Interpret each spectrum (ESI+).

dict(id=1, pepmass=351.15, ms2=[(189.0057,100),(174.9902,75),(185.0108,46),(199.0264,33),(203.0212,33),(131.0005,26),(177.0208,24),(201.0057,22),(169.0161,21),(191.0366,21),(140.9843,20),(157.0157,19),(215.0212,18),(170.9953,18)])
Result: Probably not a sample metabolite as such: nickel adduct ion, NiC15H33O3S+. (p = 0.80). Retention 5.3 min.

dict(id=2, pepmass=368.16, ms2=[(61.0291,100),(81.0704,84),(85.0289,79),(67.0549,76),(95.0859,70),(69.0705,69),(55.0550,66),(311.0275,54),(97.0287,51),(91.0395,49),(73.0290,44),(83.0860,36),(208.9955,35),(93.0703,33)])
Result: Small ions: 97.0287 C5H5O2+, 95.0859 C7H11+, 91.0395 C3H7O3+, 85.0289 C4H5O2+, 83.0860 C6H11+, 81.0704 C6H9+, 73.0290 C3H5O2+, 69.0705 C5H9+. Retention 5.6 min.

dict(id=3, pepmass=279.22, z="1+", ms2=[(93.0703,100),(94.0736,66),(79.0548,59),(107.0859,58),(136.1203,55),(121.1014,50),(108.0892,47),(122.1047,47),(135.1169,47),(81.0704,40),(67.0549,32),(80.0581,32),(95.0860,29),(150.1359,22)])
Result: Small ions: 79.0548 C6H7+. Retention 5.3 min.

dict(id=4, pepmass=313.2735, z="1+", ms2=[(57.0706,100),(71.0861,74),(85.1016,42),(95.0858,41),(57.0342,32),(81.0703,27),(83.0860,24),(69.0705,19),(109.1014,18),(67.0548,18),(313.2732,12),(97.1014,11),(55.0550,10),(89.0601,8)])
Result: Small ions: 109.1014 C8H13+, 95.0858 C7H11+, 85.1016 C6H13+, 83.0860 C6H11+, 81.0703 C6H9+, 71.0861 C5H11+, 69.0705 C5H9+, 67.0548 C5H7+. Retention 5.6 min.

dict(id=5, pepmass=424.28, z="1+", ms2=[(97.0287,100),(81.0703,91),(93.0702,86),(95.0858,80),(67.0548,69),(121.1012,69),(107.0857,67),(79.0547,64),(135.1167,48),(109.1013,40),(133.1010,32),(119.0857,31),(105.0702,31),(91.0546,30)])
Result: Small ions: 109.1013 C8H13+, 107.0857 C8H11+, 97.0287 C5H5O2+, 95.0858 C7H11+, 93.0702 C7H9+, 81.0703 C6H9+, 79.0547 C6H7+, 67.0548 C5H7+. Retention 5.5 min.

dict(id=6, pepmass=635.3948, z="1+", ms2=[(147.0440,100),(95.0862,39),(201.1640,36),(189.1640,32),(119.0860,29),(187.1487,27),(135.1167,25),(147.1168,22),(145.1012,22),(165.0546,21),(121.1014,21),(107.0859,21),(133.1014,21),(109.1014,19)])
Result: Small ions: 147.1168 C11H15+, 145.1012 C11H13+, 119.0860 C9H11+, 109.1014 C8H13+, 107.0859 C8H11+, 95.0862 C7H11+. Retention 5.7 min.

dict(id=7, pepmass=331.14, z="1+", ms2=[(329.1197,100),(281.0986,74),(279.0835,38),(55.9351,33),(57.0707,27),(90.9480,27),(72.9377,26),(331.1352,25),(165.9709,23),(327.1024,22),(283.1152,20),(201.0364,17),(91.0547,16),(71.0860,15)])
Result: Small ions: 91.0547 C7H7+, 71.0860 C5H11+. Possible markers: 91.0547 (benzyl or tropylium). Retention 5.4 min.

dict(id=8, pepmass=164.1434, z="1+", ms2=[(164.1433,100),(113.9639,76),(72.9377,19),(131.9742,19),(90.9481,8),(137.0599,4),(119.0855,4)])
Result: Likely inorganic or metal-containing ion. (p = 0.80). Retention 5.4 min.

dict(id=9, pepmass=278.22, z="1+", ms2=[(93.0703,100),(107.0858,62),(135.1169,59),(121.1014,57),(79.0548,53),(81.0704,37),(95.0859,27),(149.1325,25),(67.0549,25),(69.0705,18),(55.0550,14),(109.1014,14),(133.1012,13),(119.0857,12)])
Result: Ion formula C18H29O2+; adduct and structure open. Likely class: Fatty Acyls. What was isolated is the M+1 isotope of that ion. (p = 0.90). Retention 5.4 min.

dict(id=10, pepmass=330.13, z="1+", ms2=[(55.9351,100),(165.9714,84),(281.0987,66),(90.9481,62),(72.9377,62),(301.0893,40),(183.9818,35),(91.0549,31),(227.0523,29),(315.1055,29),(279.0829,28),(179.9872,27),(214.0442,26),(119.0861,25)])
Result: Probably not a sample metabolite as such: iron adduct ion, FeC13H28N3OS+. (p = 0.79). Retention 5.4 min.

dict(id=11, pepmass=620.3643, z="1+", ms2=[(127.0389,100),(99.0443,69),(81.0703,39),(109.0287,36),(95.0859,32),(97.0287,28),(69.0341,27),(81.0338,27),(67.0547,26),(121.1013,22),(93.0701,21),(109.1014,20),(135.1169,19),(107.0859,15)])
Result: Small ions: 127.0389 C6H7O3+, 109.0287 C6H5O2+, 99.0443 C5H7O2+, 97.0287 C5H5O2+, 95.0859 C7H11+, 81.0703 C6H9+, 81.0338 C5H5O+, 69.0341 C4H5O+. Retention 5.5 min.

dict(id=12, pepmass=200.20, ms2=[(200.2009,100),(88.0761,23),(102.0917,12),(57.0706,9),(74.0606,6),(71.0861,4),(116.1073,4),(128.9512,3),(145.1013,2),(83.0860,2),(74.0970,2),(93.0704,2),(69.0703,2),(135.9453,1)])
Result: Small ions: 116.1073 C6H14NO+, 102.0917 C5H12NO+, 88.0761 C4H10NO+, 83.0860 C6H11+, 74.0970 C4H12N+, 74.0606 C3H8NO+, 71.0861 C5H11+, 69.0703 C5H9+. Retention 5.4 min.

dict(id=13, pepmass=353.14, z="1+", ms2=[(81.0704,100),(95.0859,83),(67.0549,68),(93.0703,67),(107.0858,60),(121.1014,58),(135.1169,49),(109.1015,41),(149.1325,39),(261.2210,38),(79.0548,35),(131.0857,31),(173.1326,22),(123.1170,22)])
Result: Small ions: 149.1325 C11H17+, 109.1015 C8H13+, 107.0858 C8H11+, 95.0859 C7H11+, 93.0703 C7H9+, 81.0704 C6H9+, 79.0548 C6H7+, 67.0549 C5H7+. Retention 5.4 min.

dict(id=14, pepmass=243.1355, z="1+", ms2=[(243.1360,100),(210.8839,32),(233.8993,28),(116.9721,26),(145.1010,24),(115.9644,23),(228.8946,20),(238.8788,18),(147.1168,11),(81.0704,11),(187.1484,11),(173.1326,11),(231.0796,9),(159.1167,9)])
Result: Small ions: 173.1326 C13H17+, 159.1167 C12H15+, 147.1168 C11H15+, 145.1010 C11H13+, 81.0704 C6H9+. Retention 5.4 min.

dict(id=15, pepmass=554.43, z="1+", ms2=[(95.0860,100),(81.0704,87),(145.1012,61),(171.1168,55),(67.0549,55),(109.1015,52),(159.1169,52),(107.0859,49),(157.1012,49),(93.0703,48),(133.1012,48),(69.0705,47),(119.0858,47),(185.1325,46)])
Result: Best ion formula, uncertain: C36H57O4+. What was isolated is the M+1 isotope of that ion. (p = 0.77). Retention 5.3 min.

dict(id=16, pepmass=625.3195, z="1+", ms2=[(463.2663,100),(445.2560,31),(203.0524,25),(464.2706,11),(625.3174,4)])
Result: Unknown. Retention 5.5 min.

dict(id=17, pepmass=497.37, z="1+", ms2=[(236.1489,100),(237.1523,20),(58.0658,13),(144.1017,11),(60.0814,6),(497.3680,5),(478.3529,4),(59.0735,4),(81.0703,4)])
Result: Small ions: 144.1017 C7H14NO2+, 60.0814 C3H10N+, 58.0658 C3H8N+. Retention 5.6 min.

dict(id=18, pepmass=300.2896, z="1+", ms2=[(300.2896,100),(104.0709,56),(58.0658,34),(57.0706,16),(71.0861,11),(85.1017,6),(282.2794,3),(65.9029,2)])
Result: Small ions: 104.0709 C4H10NO2+, 85.1017 C6H13+, 71.0861 C5H11+. Retention 5.3 min.

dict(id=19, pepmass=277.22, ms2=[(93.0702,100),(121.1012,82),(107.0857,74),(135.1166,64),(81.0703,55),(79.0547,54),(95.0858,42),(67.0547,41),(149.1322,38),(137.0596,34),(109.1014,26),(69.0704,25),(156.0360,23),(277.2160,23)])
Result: Small ions: 69.0704 C5H9+, 67.0547 C5H7+. Retention 5.6 min.

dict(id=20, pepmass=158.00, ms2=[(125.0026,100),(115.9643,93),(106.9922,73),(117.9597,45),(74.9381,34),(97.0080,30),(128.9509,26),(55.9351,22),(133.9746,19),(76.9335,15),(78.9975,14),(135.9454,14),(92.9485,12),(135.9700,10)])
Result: Likely inorganic or metal-containing ion. A better scan would help confirm this. (p = 0.78). Retention 5.4 min.

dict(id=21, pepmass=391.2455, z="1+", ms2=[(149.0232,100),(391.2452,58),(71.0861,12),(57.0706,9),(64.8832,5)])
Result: Small ions: 71.0861 C5H11+. Retention 5.6 min.

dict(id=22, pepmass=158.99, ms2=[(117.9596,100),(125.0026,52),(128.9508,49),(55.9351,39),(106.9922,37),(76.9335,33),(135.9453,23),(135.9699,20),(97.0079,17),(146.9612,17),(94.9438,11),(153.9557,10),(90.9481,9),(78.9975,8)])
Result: Likely inorganic or metal-containing ion. (p = 0.80). Retention 5.5 min.

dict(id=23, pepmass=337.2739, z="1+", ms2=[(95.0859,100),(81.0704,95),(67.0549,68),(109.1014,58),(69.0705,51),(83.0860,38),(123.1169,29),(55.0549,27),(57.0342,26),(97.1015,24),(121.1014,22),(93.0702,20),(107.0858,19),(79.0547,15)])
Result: Small ions: 123.1169 C9H15+, 109.1014 C8H13+, 97.1015 C7H13+, 95.0859 C7H11+, 93.0702 C7H9+, 83.0860 C6H11+, 81.0704 C6H9+, 69.0705 C5H9+. Retention 5.6 min.

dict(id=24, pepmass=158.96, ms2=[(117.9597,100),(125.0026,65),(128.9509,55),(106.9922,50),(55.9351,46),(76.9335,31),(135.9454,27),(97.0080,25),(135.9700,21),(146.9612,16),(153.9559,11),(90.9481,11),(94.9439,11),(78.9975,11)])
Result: Probably not a sample metabolite as such: calcium adduct ion, CaC4H2NO2Na+. (p = 0.69). Retention 5.5 min.

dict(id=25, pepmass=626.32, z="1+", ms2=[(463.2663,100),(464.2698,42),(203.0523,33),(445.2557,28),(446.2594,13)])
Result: C30H50NaO12+; most likely C30H50O12 as [M+Na]+. No structure assigned. What was isolated is the M+1 isotope of that ion. (p = 0.84). Retention 5.5 min.

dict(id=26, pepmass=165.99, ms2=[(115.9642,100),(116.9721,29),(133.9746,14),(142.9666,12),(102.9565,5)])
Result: Likely inorganic or metal-containing ion. (p = 0.80). Retention 5.7 min.

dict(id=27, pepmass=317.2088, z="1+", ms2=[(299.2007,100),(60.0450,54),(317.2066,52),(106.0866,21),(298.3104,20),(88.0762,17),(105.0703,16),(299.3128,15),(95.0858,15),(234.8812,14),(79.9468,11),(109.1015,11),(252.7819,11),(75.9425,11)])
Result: Small ions: 109.1015 C8H13+, 106.0866 C4H12NO2+, 105.0703 C8H9+, 95.0858 C7H11+, 88.0762 C4H10NO+. Retention 5.4 min.

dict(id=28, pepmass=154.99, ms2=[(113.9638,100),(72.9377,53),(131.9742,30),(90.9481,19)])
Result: Likely inorganic or metal-containing ion. (p = 0.80). Retention 5.7 min.

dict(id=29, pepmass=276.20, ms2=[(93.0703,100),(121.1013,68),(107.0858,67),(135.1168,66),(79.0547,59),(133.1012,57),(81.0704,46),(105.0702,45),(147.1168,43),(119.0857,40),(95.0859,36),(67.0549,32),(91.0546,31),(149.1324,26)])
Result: Small ions: 67.0549 C5H7+. Retention 5.4 min.

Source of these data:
Organism or sample type: Euphorbiaceae
Acquired on: Q-Exactive Plus
Preparation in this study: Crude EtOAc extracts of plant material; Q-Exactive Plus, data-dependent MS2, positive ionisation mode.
Setting: New Caledonia
Extract: ethyl acetate
Method: Q-Exactive Plus, ddMS2, positive mode
Material: plant crude extract
Data set: New Caledonian Euphorbiaceae part1
